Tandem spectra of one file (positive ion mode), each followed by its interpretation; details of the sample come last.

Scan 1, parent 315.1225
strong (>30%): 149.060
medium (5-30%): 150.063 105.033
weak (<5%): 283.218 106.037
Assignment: [M+H]+ of C18H18O5; probably Diethylene glycol dibenzoate, O=C(OCCOCCOC(=O)c1ccccc1)c1ccccc1 or a near isomer. Confidence 0.89. Eluted at 774 s.
Peaks: 105.033 = C7H5O+; 149.060 = C9H9O2+
Candidates for C18H18O5 [M+H]+, with the chance of each: Diethylene glycol dibenzoate, O=C(OCCOCCOC(=O)c1ccccc1)c1ccccc1 0.42; other 0.58

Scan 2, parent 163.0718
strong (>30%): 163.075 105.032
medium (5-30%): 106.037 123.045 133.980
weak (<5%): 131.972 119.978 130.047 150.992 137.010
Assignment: No formula scored well. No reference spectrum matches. Eluted at 768 s.

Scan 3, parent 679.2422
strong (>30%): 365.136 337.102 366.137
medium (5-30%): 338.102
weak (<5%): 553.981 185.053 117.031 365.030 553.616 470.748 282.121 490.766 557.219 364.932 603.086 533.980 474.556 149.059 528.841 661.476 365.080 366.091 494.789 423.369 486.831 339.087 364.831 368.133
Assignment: Likely formula C35H34N8O5S ([M+H]+, ion C35H35N8O5S+). This scan alone may not settle the call. Confidence 0.74. Eluted at 777 s.
Candidates for C35H34N8O5S [M+H]+, with the chance of each: [C-]#[N+]C(=Cc1cc2c(s1)-c1ccc(N(C)CCOC(=O)NCc3ccc(COc4nc(N)nc5nc[nH]c45)cc3)cc1C2(C)C)C(=O)OC 0.22; COC(=O)C(C#N)=Cc1cc2c(s1)-c1ccc(N(C)CCOC(=O)NCc3ccc(COc4nc(N)nc5nc[nH]c45)cc3)cc1C2(C)C 0.11; other 0.67

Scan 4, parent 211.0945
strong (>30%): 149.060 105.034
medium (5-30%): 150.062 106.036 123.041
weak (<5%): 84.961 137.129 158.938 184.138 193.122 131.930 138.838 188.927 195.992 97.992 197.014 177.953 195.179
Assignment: Tentative composition C9H16NaO4+. The call may need more than this one scan. Eluted at 770 s.

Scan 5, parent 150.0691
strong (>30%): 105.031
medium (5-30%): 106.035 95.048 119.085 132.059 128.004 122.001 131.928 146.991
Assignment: Neutral losses: H2O to 132.059. No formula scored well. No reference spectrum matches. Eluted at 777 s.

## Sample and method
Organism: Homo sapiens
Mass spectrometer: maXis
Study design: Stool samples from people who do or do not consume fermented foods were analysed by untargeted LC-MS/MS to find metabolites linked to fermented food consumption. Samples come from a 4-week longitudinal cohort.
Material: feces
Project: Danone fermentation study
Tags: fecal, fermentation, fermented foods
